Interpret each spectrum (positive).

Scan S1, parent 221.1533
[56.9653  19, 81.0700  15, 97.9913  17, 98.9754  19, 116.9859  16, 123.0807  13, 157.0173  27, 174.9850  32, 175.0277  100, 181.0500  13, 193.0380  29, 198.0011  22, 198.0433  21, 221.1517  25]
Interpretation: Composition C14H21O2+; not identified further. This scan alone may not settle the call. Much of the strong signal is not assigned to this ion. RT = 247 s

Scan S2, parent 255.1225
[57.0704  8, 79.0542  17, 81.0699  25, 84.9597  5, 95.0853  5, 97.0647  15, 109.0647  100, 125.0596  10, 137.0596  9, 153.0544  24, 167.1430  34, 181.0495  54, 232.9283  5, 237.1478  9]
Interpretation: Ion C13H19O5+, likely [M+H]+ of C13H18O5; structure open. (p = 0.81). RT = 247 s.
Annotated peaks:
  181.0495: C9H9O4+ (C4H10O lost)
  167.1430: C11H19O+ (C2O4 lost)
  153.0544: C8H9O3+
  137.0596: C8H9O2+
  125.0596: C7H9O2+
  109.0647: C7H9O+
  97.0647: C6H9O+
  95.0853: C7H11+
  81.0699: C6H9+
  79.0542: C6H7+
  57.0704: C4H9+

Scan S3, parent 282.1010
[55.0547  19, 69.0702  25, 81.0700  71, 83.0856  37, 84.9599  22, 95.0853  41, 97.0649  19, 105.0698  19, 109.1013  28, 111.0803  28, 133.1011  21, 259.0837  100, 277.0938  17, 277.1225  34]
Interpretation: Reads as metal adduct ion. This scan alone may not settle the call. (p = 0.71). RT = 249 s

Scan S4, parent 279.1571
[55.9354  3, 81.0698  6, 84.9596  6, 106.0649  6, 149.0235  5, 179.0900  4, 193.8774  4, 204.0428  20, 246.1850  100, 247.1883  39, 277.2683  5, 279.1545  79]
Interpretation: Composition C14H24NaO4+; not identified further. Another ion of the same compound would help confirm this. RT = 245 s

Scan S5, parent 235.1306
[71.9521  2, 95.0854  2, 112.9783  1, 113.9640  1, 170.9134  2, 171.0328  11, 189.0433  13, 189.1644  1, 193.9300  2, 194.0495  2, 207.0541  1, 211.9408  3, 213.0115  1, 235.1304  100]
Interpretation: Tentative composition C12H20NaO3+. Another ion of the same compound would help confirm this. RT = 247 s

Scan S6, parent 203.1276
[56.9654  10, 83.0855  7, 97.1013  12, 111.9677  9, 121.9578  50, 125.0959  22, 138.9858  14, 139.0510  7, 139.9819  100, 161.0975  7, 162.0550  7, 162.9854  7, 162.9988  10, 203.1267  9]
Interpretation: Tentative composition C10H19O4+. This spectrum alone may not be enough to confirm it. Much of the strong signal is not assigned to this ion. RT = 249 s

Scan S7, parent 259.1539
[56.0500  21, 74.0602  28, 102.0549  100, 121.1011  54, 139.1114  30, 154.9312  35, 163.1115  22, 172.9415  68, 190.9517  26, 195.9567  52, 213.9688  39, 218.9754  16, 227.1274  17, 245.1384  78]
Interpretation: Tentative composition C13H23O5+. This scan alone may not settle the call. Much of the strong signal is not assigned to this ion. RT = 251 s

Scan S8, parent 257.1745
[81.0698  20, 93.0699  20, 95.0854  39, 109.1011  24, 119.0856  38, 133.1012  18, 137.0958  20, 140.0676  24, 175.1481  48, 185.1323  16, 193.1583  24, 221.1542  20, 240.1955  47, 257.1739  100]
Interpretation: Tentatively the lipid FA 14:2;O2 (C14H24O4, [M+H]+). (p = 0.67). RT = 246 s.
Annotated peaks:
  257.1739: C14H25O4+ (precursor)
  221.1542: C14H21O2+ (2 H2O lost)
  193.1583: C13H21O+ (CH2O2 + H2O lost)
  185.1323: C14H17+ (H8O4 lost)
  175.1481: C13H19+ (CH6O4 lost)
  137.0958: C9H13O+
  133.1012: C10H13+
  119.0856: C9H11+
  109.1011: C8H13+
  95.0854: C7H11+
  93.0699: C7H9+
  81.0698: C6H9+

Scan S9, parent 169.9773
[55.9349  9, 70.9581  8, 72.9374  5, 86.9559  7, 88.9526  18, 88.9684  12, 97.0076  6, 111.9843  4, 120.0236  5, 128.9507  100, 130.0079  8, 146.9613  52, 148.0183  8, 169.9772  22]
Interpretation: Reads as inorganic or metal-containing ion. (p = 0.80). RT = 245 s

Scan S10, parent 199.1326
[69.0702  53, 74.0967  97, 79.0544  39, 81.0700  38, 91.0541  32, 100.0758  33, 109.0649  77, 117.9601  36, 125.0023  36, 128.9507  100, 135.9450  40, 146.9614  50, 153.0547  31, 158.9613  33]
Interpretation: Tentative composition C11H19O3+. Much of the strong signal is not assigned to this ion. RT = 248 s

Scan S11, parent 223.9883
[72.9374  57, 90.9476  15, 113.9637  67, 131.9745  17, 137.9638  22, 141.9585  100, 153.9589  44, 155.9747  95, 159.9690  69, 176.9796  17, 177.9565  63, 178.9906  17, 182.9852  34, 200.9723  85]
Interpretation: Reads as inorganic or metal-containing ion. (p = 0.80). RT = 244 s

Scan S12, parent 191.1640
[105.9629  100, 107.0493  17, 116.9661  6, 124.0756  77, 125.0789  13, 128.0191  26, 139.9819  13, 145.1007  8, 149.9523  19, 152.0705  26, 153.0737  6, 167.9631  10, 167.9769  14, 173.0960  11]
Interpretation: Tentative composition C10H23O3+. This spectrum alone may not be enough to confirm it. Much of the strong signal is not assigned to this ion. RT = 245 s

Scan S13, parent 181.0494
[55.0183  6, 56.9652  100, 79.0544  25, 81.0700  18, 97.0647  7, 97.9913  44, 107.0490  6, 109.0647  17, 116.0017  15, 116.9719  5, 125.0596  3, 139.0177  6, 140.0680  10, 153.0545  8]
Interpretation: Tentative composition C9H9O4+. This spectrum alone may not be enough to confirm it. Much of the strong signal is not assigned to this ion. RT = 248 s

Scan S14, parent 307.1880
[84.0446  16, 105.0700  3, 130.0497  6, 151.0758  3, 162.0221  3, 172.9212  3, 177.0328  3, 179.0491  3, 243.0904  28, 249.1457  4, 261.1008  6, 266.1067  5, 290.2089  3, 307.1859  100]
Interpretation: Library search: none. No formula scored well. Low-mass fragments fit 130.0497 C5H8NO3+, 105.0700 C8H9+, 84.0446 C4H6NO+. RT = 244 s

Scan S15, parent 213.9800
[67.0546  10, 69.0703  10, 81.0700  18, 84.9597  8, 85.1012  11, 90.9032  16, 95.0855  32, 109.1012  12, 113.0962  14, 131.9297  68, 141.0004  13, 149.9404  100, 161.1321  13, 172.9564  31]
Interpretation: Reads as inorganic or metal-containing ion. This scan alone may not settle the call. (p = 0.78). RT = 252 s

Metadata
Sample origin: Mus musculus
Mass spectrometer: Q Exactive
Sample metadata: health: healthy; strain: C57BL/6N; extract: methanol-water (4:1); method: C18 reverse phase, positive mode, Q Exactive; material: serum; treatment: control (no sleep deprivation)
Data set: ONR Primary - plasma
